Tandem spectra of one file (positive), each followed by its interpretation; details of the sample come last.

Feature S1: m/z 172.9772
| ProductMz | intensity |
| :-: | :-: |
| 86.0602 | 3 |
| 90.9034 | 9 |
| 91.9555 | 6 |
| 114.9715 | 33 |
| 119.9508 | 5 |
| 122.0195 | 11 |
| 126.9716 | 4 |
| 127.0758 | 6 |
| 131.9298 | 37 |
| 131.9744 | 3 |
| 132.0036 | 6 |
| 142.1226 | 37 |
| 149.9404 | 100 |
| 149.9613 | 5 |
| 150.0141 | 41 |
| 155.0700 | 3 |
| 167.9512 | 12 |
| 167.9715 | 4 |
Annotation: Reads as inorganic or metal-containing ion. Retention 2.1 min.

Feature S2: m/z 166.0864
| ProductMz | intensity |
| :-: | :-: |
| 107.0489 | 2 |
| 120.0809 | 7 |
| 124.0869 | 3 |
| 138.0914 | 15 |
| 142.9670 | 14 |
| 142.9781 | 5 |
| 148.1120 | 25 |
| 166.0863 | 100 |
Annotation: Ion formula C9H12NO2+; adduct and structure open. Retention 2.1 min.

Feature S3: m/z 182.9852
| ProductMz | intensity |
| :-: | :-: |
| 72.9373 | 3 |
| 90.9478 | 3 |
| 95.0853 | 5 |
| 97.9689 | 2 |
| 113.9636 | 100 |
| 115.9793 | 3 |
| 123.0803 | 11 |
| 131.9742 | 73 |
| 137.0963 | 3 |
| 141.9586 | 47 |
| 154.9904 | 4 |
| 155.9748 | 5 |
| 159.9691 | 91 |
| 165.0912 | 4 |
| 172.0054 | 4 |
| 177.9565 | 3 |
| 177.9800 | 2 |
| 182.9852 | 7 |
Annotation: Reads as inorganic or metal-containing ion. Retention 2.1 min.

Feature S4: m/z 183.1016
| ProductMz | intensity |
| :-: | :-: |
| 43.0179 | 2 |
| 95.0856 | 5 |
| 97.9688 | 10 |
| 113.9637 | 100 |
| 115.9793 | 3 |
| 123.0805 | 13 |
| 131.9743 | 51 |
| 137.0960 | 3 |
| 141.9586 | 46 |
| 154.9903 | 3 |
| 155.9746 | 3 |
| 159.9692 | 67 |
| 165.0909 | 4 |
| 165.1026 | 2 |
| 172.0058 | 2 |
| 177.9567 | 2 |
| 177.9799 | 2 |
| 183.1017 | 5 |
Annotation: Best ion formula, uncertain: C10H15O3+. This spectrum alone may not be enough to confirm it. Some main peaks are unassigned, so the spectrum may be mixed. Retention 2.1 min.

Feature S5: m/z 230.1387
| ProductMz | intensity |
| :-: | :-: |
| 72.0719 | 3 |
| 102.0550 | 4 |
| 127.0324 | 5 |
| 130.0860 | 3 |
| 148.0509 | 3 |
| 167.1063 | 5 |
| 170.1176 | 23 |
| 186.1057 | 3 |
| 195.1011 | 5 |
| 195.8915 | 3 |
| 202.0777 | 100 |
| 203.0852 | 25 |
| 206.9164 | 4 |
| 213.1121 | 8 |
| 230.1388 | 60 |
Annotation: Best ion formula, uncertain: C11H20NO4+. Some main peaks are unassigned, so the spectrum may be mixed. Retention 2.1 min.

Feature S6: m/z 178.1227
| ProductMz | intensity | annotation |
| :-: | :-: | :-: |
| 41.0041 | 2 |  |
| 58.0651 | 3 | C3H8N+ |
| 62.9679 | 2 |  |
| 83.0855 | 3 | C6H11+ (loss of C5H5NO) |
| 88.0215 | 7 |  |
| 97.1009 | 5 | C7H13+ (loss of C4H3NO) |
| 112.1265 | 3 |  |
| 119.0490 | 6 | C8H7O+ (loss of C3H9N) |
| 146.8387 | 2 |  |
| 160.1124 | 3 | C11H14N+ (loss of H2O) |
| 174.0332 | 3 |  |
| 178.1226 | 100 | C11H16NO+ (precursor) |
Annotation: Ion formula C11H16NO+; adduct and structure open. Retention 2.1 min.

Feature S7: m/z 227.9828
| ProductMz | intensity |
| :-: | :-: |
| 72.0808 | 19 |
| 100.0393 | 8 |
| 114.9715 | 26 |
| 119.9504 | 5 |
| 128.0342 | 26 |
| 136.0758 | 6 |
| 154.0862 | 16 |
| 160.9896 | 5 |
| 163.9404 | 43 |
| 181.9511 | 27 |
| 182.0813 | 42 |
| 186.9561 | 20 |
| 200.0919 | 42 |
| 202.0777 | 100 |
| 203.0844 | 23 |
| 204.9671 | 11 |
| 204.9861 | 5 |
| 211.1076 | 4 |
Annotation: Reads as inorganic or metal-containing ion. Retention 2.1 min.

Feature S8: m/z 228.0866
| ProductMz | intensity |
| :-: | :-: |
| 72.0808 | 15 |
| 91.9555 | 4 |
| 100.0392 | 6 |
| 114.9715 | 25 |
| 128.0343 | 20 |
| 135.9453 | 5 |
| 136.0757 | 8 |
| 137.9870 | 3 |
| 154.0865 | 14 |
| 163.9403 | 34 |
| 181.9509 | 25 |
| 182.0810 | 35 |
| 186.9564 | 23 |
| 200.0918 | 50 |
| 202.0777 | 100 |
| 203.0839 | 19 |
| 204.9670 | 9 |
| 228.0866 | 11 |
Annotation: Best ion formula, uncertain: C10H14NO5+. This spectrum alone may not be enough to confirm it. Some main peaks are unassigned, so the spectrum may be mixed. Retention 2.1 min.

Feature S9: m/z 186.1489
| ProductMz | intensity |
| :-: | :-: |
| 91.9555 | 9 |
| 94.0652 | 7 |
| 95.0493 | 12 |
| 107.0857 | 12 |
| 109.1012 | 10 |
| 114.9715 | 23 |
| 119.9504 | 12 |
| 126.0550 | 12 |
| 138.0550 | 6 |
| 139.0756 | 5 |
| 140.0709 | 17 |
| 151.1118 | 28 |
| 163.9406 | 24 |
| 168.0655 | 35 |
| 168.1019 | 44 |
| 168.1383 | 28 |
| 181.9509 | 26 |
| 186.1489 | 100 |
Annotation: Ion formula C10H20NO2+; adduct and structure open. Retention 2.2 min.

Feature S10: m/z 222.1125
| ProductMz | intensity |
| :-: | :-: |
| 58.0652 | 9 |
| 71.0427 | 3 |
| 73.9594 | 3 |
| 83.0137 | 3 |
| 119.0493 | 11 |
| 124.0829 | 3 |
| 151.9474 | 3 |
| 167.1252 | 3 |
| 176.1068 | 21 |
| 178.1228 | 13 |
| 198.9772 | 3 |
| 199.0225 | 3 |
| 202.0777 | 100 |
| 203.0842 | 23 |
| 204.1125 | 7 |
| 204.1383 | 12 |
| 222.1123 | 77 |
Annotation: Best ion formula, uncertain: C12H16NO3+. This spectrum alone may not be enough to confirm it. Retention 2.2 min.

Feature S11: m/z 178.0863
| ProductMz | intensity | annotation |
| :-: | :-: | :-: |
| 57.0576 | 1 |  |
| 58.0651 | 2 | C3H8N+ |
| 81.0695 | 2 | C6H9+ (loss of C4H3NO2) |
| 83.0854 | 3 |  |
| 88.0215 | 5 |  |
| 88.9858 | 1 |  |
| 97.1011 | 3 |  |
| 119.0493 | 3 | C8H7O+ (loss of C2H5NO) |
| 136.0757 | 3 | C8H10NO+ (loss of C2H2O) |
| 150.0912 | 2 | C9H12NO+ (loss of CO) |
| 160.0760 | 3 | C10H10NO+ (loss of H2O) |
| 178.0863 | 100 | C10H12NO2+ (precursor) |
Annotation: Ion formula C10H12NO2+; adduct and structure open. Retention 2.2 min.

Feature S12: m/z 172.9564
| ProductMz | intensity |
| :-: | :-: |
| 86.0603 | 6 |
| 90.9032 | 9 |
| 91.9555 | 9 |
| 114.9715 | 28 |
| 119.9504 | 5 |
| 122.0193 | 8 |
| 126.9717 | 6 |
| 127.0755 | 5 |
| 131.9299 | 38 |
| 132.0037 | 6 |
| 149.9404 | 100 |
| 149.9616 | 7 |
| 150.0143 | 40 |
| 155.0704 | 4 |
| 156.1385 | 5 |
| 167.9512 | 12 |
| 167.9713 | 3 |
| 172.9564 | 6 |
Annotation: Reads as inorganic or metal-containing ion. Retention 2.2 min.

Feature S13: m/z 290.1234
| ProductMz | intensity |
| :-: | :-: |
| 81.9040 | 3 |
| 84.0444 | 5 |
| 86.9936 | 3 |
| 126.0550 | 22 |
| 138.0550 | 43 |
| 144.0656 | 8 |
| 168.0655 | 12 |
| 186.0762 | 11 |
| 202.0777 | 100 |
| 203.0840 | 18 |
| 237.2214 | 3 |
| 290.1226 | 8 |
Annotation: Ion C12H20NO7+, likely [M+H]+ of C12H19NO7; structure open. Some main peaks are unassigned, so the spectrum may be mixed. Retention 2.2 min.

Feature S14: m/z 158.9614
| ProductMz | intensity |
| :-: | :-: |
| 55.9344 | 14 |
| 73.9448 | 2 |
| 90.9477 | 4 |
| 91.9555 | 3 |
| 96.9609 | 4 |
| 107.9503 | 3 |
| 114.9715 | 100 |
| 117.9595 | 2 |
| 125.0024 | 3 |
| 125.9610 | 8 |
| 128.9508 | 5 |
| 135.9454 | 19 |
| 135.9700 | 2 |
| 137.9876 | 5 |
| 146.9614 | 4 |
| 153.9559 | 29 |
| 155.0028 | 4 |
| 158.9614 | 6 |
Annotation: Reads as inorganic or metal-containing ion. Retention 2.2 min.

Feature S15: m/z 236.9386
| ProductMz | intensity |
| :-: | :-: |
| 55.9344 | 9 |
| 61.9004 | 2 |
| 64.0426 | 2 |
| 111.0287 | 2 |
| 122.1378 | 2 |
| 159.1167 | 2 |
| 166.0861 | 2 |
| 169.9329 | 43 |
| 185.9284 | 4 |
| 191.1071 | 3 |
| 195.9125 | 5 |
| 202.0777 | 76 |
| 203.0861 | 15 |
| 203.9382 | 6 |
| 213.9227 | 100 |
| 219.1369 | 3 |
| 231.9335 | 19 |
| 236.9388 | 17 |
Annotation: Reads as inorganic or metal-containing ion. Retention 2.2 min.

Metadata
Listed for the study as a whole: Synechococcus, environmental samples
Instrument: Orbitrap Exploris 480
Material: algal extract only
Method: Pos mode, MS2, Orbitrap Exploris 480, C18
Data set: DOM Interlab Ring Trial LCMS - Lab 26
